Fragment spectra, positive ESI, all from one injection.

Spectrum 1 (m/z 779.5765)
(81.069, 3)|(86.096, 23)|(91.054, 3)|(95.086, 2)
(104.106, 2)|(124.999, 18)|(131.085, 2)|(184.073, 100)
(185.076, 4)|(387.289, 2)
Ion formula probably C45H81NO7P+. Likely class: Glycerophospholipids. The selected precursor is its M+1 isotope peak. Estimated probability 0.86. Eluted at 359 s.

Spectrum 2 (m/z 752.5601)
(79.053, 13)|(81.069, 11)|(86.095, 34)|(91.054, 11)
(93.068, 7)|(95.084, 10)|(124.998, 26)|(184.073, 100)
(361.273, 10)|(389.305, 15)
Ion formula probably C43H79NO7P+. Likely class: Glycerophospholipids. This scan alone may not settle the call. Estimated probability 0.79. Eluted at 278 s.

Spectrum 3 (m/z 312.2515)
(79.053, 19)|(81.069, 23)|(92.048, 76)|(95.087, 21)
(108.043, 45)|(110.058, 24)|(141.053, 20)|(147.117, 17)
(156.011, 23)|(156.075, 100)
Ion formula probably C18H34NO3+. This scan alone may not settle the call. Eluted at 163 s.

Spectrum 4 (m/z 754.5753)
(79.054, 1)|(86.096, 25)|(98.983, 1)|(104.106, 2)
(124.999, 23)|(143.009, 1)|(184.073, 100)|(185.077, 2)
Ion formula probably C43H81NO7P+. Eluted at 371 s.

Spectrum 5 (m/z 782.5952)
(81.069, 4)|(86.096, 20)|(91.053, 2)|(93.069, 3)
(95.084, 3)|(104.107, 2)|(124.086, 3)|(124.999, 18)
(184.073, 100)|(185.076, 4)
Ion formula probably C45H83NO7P+. The selected precursor is its M+2 isotope peak. Estimated probability 0.67. Eluted at 432 s.

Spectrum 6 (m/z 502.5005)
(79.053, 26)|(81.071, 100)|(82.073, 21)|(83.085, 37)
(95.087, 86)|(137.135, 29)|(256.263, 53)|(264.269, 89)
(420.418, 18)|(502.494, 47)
By mass alone: 83.085 C6H11+, 79.053 C6H7+. No confident formula. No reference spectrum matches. Eluted at 391 s.

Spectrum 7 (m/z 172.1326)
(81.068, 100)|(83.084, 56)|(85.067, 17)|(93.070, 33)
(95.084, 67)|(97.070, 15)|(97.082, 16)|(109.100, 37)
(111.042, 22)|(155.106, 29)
Precursor loses NH3 to 155.106, C3H9NO2 to 81.068. Composition C9H18NO2+; not identified further. Much of the strong signal is not assigned to this ion. Eluted at 142 s.

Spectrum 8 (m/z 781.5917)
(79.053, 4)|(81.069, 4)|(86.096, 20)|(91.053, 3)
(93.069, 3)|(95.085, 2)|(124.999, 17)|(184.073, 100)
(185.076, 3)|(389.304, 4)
Ion formula probably C45H83NO7P+. Likely class: Glycerophospholipids. The selected precursor is its M+1 isotope peak. Estimated probability 0.82. Eluted at 418 s.

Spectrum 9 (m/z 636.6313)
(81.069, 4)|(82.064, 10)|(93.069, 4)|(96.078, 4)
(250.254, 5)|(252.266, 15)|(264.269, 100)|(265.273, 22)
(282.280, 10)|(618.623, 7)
Ion formula probably C41H82NO3+. This scan alone may not settle the call. Eluted at 452 s.

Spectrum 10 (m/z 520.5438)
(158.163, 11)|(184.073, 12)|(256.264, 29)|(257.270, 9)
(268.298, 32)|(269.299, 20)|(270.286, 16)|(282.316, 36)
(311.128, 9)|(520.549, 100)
By mass alone: 158.163 C8H20N3+. No confident formula. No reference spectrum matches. Eluted at 440 s.

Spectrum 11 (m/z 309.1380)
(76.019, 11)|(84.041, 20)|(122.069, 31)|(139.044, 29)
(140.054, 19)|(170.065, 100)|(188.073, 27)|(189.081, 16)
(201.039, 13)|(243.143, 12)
Composition C14H21N4O2S+; not identified further. This scan alone may not settle the call. Eluted at 36 s.

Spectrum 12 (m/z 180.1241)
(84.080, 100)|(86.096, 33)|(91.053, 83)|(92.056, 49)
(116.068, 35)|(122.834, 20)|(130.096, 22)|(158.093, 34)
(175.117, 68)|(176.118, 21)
Peaks explained: 86.096 C5H12N+, 84.080 C5H10N+. Ion formula probably C8H14N5+. Much of the strong signal is not assigned to this ion. Eluted at 131 s.

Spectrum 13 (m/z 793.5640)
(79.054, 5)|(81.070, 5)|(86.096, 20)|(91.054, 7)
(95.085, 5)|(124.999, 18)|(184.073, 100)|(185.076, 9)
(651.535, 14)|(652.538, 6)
By mass alone: 95.085 C7H11+, 91.054 C7H7+, 86.096 C5H12N+. No confident formula. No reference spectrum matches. Eluted at 361 s.

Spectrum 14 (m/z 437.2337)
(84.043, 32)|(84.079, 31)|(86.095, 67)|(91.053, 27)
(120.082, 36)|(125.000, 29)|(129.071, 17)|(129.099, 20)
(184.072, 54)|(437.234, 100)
By mass alone: 91.053 C7H7+, 84.043 C4H6NO+. Commonly read as 91.053 (benzyl or tropylium), 84.043 (glutamate or glutamine fragment), though other structures fit. No confident formula. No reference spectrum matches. Eluted at 140 s.

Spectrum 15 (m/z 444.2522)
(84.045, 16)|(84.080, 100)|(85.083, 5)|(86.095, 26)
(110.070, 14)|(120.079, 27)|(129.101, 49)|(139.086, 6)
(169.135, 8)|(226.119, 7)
By mass alone: 110.070 C5H8N3+, 86.095 C5H12N+, 84.080 C5H10N+. Commonly read as 86.095 (leucine or isoleucine immonium), 84.080 (lysine or pipecolate immonium), though other structures fit. Tentative formulas, best first: C21H38N3O5S+ (score 0.09, explains 60%). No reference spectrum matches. Eluted at 542 s.

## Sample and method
Source: Mus musculus
MS platform: maXis
This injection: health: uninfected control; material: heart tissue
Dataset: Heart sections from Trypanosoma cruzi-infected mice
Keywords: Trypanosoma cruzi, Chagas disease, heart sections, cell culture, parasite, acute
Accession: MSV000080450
